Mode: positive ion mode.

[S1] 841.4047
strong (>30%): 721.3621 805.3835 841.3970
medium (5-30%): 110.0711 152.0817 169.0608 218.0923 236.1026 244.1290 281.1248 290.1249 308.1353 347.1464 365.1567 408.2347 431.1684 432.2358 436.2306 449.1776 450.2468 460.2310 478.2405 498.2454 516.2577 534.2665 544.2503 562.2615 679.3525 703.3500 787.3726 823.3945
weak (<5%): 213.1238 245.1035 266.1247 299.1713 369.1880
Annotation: Precursor loses H2O to 823.3945, 2 H2O to 805.3835, 3 H2O to 787.3726, C6H10O5 to 679.3525. Low-mass fragments fit 169.0608 C7H9N2O3+, 152.0817 C7H10N3O+, 110.0711 C5H8N3+. RT 245 s.

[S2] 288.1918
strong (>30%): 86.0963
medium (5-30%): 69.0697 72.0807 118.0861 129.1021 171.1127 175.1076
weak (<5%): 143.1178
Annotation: Tentatively Ile-Gly-Val, CCC(C)C(N)C(=O)NCC(=O)NC(C(=O)O)C(C)C or a related isomer (C13H25N3O4, [M+H]+). Class: Polypeptides. Estimated probability 0.57. RT 246 s.
Possible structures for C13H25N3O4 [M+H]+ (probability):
Ile-Gly-Val, CCC(C)C(N)C(=O)NCC(=O)NC(C(=O)O)C(C)C: 0.57
Leu-Gly-Val, CC(C)CC(N)C(=O)NCC(=O)NC(C(=O)O)C(C)C: 0.06
something else: 0.37
Annotated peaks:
175.1076 = C7H15N2O3+
171.1127 = C8H15N2O2+
143.1178 = C7H15N2O+
129.1021 = C6H13N2O+
118.0861 = C5H12NO2+
86.0963 = C5H12N+
72.0807 = C4H10N+
69.0697 = C5H9+

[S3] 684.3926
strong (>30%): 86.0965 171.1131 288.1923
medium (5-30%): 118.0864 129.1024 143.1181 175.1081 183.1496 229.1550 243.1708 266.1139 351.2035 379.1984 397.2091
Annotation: Low-mass fragments fit 171.1131 C8H15N2O2+, 143.1181 C7H15N2O+, 129.1024 C6H13N2O+, 118.0864 C5H12NO2+, 86.0965 C5H12N+. Often a marker: 86.0965 (leucine or isoleucine immonium); isomers are possible. RT 246 s.

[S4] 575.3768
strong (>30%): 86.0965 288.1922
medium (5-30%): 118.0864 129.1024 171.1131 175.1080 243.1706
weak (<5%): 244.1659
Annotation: Ion C26H51N6O8+, likely [2M+H]+ of C13H25N3O4; structure open. This ion alone may not settle the call. Estimated probability 0.75. RT 247 s.
Annotated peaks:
288.1922 = C13H26N3O4+
243.1706 = C12H23N2O3+
175.1080 = C7H15N2O3+
171.1131 = C8H15N2O2+
129.1024 = C6H13N2O+
118.0864 = C5H12NO2+
86.0965 = C5H12N+

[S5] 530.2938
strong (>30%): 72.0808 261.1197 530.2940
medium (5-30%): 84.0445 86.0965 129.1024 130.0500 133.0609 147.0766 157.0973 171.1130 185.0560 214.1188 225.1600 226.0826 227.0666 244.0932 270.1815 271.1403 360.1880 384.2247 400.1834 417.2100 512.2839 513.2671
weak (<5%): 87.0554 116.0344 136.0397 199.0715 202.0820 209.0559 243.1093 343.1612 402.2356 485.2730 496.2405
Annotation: Tentatively CCC(C)C(N)C(=O)NCC(=O)NC(C(=O)NC(CC(N)=O)C(=O)NC(CCC(N)=O)C(=O)O)C(C)C or a related isomer (C22H39N7O8, [M+H]+). Class: Polypeptides. Estimated probability 0.51. RT 248 s.
Possible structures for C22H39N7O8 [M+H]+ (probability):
CCC(C)C(N)C(=O)NCC(=O)NC(C(=O)NC(CC(N)=O)C(=O)NC(CCC(N)=O)C(=O)O)C(C)C: 0.11
CC(C)CC(N)C(=O)NCC(=O)NC(C(=O)NC(CC(N)=O)C(=O)NC(CCC(N)=O)C(=O)O)C(C)C (in silico): 0.03
something else: 0.86
Annotated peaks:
530.2940 = C22H40N7O8+ (precursor)
513.2671 = C22H37N6O8+ (loss of NH3)
384.2247 = C17H30N5O5+
360.1880 = C14H26N5O6+
343.1612 = C14H23N4O6+
271.1403 = C11H19N4O4+
270.1815 = C13H24N3O3+
261.1197 = C9H17N4O5+
243.1093 = C9H15N4O4+
225.1600 = C12H21N2O2+
214.1188 = C9H16N3O3+
202.0820 = C7H12N3O4+
199.0715 = C8H11N2O4+
171.1130 = C8H15N2O2+
157.0973 = C7H13N2O2+
147.0766 = C5H11N2O3+
136.0397 = C7H6NO2+
133.0609 = C4H9N2O3+
130.0500 = C5H8NO3+
129.1024 = C6H13N2O+
116.0344 = C4H6NO3+
87.0554 = C3H7N2O+
86.0965 = C5H12N+
84.0445 = C4H6NO+
72.0808 = C4H10N+

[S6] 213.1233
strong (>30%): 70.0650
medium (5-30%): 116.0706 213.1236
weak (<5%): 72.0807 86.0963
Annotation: Tentatively Pro-Pro, O=C(O)C1CCCN1C(=O)C1CCCN1 or a related isomer (C10H16N2O3, [M+H]+). Estimated probability 0.60. RT 249 s.
Possible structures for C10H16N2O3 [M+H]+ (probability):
Pro-Pro, O=C(O)C1CCCN1C(=O)C1CCCN1: 0.60
something else: 0.40
Annotated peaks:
213.1236 = C10H17N2O3+ (precursor)
116.0706 = C5H10NO2+ (loss of C5H7NO)
70.0650 = C4H8N+

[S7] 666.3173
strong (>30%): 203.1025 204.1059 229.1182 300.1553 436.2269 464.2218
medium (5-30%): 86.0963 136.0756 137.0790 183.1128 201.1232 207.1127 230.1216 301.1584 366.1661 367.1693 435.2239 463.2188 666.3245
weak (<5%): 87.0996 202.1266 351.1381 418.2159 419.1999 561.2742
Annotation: Tentative composition C30H45N6O11+. What was isolated is the M+1 isotope of that ion. Estimated probability 0.73. RT 251 s.

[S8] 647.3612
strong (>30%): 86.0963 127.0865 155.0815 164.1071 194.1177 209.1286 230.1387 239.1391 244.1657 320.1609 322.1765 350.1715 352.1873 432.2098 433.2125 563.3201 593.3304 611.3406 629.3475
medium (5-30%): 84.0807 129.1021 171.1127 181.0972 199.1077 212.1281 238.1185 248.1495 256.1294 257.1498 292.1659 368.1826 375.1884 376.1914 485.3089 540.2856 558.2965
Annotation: Precursor loses 2 H2O to 611.3406, 3 H2O to 593.3304, C6H10O5 to 485.3089. Low-mass fragments fit 171.1127 C8H15N2O2+, 164.1071 C10H14NO+, 155.0815 C7H11N2O2+, 129.1021 C6H13N2O+, 127.0865 C6H11N2O+, 86.0963 C5H12N+, 84.0807 C5H10N+. Often a marker: 86.0963 (leucine or isoleucine immonium), 84.0807 (lysine or pipecolate immonium); isomers are possible. RT 253 s.

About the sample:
MS platform: Orbitrap Fusion Lumos
Preparation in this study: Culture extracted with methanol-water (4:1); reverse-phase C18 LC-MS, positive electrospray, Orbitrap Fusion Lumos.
Run type: pooled QC
Method: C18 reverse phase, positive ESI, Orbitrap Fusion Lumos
Data set: Bile salt hydrolase Inhibitor (GR-7) and Cholic acid (CA)/Deoxycholic Acid (DCA) treated Bifidobacterium Samples
Accession: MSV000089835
